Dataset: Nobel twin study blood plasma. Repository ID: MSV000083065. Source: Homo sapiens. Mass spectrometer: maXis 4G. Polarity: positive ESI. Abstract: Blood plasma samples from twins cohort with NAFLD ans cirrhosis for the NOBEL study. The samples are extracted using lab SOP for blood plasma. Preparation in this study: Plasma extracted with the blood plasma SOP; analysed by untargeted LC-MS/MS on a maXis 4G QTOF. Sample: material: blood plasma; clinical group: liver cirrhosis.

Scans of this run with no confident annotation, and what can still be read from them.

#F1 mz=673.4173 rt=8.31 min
msms = [(97.1004,4),(125.0602,4),(125.0956,14,"C8H13O+"),(153.0907,7,"C9H13O2+"),(171.1035,26),(184.0739,11,"C9H12O4+•"),(189.1128,15,"C9H17O4+"),(211.1357,7),(229.1447,100,"C12H21O4+"),(230.1498,15),(257.1745,19,"C14H25O4+"),(258.1747,6),(399.2369,11,"C21H35O7+"),(427.2704,19,"C23H39O7+"),(428.2777,8),(485.2607,4),(485.3115,26,"C26H45O8+"),(486.3191,9),(513.3485,4),(655.4105,28,"C35H59O11+"),(656.4077,17),(657.4006,4)]
Interpretation: Ion formula probably C35H61O12+. Estimated probability 0.67.

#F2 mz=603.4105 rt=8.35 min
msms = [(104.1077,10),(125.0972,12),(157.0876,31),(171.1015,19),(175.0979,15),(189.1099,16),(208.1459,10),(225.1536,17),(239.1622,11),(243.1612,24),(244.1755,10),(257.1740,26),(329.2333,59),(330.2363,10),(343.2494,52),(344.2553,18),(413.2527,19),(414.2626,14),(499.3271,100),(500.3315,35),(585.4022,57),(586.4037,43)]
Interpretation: Precursor loses H2O to 585.4022. By mass alone: 125.0972 C8H13O+, 104.1077 C5H14NO+. No confident formula. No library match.

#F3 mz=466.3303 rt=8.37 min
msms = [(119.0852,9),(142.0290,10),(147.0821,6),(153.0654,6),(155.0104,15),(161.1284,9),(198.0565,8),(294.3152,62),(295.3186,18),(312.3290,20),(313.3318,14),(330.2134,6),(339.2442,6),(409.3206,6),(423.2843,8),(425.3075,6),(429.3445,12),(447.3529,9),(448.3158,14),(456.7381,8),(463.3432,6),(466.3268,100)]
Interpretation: By mass alone: 119.0852 C9H11+. No confident formula. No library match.

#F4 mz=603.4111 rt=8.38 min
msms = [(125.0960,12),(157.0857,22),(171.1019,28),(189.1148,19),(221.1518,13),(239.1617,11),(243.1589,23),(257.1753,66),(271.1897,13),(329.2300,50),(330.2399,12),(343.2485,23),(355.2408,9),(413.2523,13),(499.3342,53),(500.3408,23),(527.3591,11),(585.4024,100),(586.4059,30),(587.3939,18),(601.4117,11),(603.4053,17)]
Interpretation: Precursor loses H2O to 585.4024. No confident formula. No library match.

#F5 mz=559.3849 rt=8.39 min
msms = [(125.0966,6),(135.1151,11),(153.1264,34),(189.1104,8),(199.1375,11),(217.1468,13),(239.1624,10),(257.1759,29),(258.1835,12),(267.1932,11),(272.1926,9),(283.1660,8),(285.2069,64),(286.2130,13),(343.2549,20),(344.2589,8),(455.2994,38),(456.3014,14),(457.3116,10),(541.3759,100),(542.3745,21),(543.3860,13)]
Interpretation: Precursor loses H2O to 541.3759. By mass alone: 125.0966 C8H13O+. No confident formula. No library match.

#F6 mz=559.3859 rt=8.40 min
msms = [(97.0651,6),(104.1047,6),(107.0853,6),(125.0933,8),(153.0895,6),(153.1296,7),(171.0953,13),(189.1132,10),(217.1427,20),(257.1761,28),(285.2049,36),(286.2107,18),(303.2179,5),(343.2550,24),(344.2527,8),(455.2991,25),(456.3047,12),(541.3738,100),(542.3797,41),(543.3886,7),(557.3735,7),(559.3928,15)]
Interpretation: Precursor loses H2O to 541.3738. By mass alone: 107.0853 C8H11+. No confident formula. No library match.

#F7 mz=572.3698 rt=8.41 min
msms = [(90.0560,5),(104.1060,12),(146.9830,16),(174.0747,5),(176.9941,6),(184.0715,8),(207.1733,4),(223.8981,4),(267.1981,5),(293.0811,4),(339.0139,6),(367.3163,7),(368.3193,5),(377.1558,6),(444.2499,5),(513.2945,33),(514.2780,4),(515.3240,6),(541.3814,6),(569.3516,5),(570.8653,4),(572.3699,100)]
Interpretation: Likely formula C28H56NO7P ([M+Na]+, ion C28H56NNaO7P+).

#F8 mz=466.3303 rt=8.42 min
msms = [(85.1005,6,"C6H13+"),(97.0630,4),(119.0829,7),(133.1007,6,"C10H13+"),(155.0099,7,"C3H8O5P+"),(184.0692,5),(279.1919,4),(294.3156,65,"C20H40N+"),(295.3188,8),(312.3225,13),(313.2090,4),(313.3318,9),(337.2372,4),(392.2927,4,"C20H43NO4P+"),(413.3482,5),(429.3494,7),(446.3346,5),(447.3455,6),(448.3237,13),(463.3412,5),(464.3499,5),(466.3280,100,"precursor")]
Interpretation: Likely the lipid LPE O-18:1 (C23H48NO6P, [M+H]+). Estimated probability 0.74.

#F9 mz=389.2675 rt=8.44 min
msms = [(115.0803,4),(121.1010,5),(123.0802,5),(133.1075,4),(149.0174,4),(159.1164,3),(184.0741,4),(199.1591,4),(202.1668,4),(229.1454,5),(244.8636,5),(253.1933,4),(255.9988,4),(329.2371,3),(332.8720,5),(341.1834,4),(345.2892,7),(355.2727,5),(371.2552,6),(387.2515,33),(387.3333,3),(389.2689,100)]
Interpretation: Composition C22H38NaO4+; not identified further. This ion alone may not settle the call.

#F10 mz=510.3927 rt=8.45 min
msms = [(75.0418,2),(86.0955,3),(104.1075,41,"C5H14NO+"),(105.1146,2),(125.0002,6,"C2H6O4P+"),(143.0826,1),(184.0729,15,"C5H15NO4P+"),(185.0766,1),(188.8902,1),(194.9914,1),(199.0304,1),(251.1986,1),(333.2713,1),(347.2957,1),(444.9865,1),(490.3677,1),(491.3845,1),(493.3674,1),(507.2807,1),(507.3640,3),(508.3809,15),(510.3929,100,"precursor")]
Interpretation: A weak lead: LPC O-18:0, C26H56NO6P, [M+H]+. This scan alone may not settle the call. Estimated probability 0.53.

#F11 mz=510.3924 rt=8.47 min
msms = [(85.1002,2),(86.0963,5,"C5H12N+"),(104.1070,42,"C5H14NO+"),(105.1095,3),(125.0005,10,"C2H6O4P+"),(166.0602,1),(181.0260,2,"C5H10O5P+"),(184.0741,22,"C5H15NO4P+"),(185.0797,2),(207.0734,1),(223.1668,1),(240.0988,4),(241.1032,1),(277.2156,1),(456.3553,1),(463.7181,1),(473.3708,2),(480.9949,1),(507.3673,2),(508.2630,1),(508.3768,39),(510.3931,100,"precursor")]
Interpretation: Likely formula C26H56NO6P ([M+H]+, ion C26H57NO6P+). Class: Glycerophospholipids. Estimated probability 0.97.

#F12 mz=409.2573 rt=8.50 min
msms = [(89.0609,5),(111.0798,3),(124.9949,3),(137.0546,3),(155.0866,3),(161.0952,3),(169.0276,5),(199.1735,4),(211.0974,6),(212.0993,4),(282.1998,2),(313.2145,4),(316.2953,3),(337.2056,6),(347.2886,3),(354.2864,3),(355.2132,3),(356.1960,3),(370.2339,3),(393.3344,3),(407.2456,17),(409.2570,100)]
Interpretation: By mass alone: 155.0866 C12H11+. No confident formula. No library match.

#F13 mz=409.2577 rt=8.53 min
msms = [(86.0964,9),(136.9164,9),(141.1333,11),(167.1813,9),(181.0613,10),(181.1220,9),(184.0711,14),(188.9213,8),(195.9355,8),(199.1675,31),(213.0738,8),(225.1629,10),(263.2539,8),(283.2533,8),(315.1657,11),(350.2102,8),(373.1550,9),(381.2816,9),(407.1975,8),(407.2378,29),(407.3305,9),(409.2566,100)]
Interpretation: By mass alone: 86.0964 C5H12N+. No confident formula. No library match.

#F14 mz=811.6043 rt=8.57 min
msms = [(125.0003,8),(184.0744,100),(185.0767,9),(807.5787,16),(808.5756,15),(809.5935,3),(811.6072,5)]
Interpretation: Likely the lipid PC 38:4 (C46H84NO8P, [M+H]+). The selected precursor is its M+1 isotope peak. Estimated probability 0.88.

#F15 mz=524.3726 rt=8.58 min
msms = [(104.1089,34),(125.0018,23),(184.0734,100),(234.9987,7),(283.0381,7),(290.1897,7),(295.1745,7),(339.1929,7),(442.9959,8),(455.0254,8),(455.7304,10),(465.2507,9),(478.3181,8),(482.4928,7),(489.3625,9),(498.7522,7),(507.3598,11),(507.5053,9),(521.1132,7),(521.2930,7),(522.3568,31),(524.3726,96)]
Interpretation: Composition C26H55NO7P+; not identified further.

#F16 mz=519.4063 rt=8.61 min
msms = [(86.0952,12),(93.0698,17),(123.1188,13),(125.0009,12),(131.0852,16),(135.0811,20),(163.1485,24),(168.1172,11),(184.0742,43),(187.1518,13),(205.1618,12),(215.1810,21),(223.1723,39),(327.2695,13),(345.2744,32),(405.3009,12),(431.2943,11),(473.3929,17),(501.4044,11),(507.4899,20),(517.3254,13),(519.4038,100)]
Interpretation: By mass alone: 163.1485 C12H19+, 135.0811 C9H11O+, 131.0852 C10H11+, 93.0698 C7H9+. No confident formula. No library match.

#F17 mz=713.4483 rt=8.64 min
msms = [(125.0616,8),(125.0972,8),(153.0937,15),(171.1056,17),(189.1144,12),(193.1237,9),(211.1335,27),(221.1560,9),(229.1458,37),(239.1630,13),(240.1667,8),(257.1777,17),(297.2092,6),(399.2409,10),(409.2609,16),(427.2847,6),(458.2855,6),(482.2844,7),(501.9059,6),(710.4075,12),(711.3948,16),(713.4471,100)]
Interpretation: By mass alone: 125.0972 C8H13O+. No confident formula. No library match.

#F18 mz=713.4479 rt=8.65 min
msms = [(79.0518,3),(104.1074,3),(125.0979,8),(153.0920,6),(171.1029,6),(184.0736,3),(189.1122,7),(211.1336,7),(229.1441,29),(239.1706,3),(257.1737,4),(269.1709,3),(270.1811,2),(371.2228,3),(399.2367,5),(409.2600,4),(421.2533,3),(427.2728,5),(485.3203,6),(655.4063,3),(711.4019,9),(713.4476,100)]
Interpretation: By mass alone: 171.1029 C9H15O3+, 104.1074 C5H14NO+. No confident formula. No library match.

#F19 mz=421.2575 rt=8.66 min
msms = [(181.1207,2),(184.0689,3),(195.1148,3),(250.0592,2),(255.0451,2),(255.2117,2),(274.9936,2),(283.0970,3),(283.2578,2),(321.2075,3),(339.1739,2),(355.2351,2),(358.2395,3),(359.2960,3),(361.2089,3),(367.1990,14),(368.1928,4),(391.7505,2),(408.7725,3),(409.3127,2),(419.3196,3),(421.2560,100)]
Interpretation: No confident formula. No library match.

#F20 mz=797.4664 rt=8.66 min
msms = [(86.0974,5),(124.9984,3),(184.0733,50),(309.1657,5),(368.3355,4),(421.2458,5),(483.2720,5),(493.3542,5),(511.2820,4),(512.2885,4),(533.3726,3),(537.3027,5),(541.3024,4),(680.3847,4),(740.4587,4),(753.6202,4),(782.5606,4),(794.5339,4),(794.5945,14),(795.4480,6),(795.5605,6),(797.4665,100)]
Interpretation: By mass alone: 86.0974 C5H12N+. No confident formula. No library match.

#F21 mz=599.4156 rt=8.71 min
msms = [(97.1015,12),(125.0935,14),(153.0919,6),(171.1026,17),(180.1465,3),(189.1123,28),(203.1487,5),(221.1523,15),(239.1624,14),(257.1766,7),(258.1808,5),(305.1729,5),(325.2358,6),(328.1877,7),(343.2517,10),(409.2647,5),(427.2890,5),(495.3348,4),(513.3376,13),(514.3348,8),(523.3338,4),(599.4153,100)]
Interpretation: By mass alone: 171.1026 C9H15O3+, 97.1015 C7H13+. No confident formula. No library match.

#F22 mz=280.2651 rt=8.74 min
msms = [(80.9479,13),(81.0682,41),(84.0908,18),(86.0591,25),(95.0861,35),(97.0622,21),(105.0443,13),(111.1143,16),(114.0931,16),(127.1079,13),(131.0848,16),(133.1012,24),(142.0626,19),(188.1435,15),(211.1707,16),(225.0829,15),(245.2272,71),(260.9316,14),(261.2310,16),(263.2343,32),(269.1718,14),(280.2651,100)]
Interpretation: A weak lead: FA 18:2 amide, C18H33NO, [M+H]+. Much of the strong signal is not assigned to this ion.
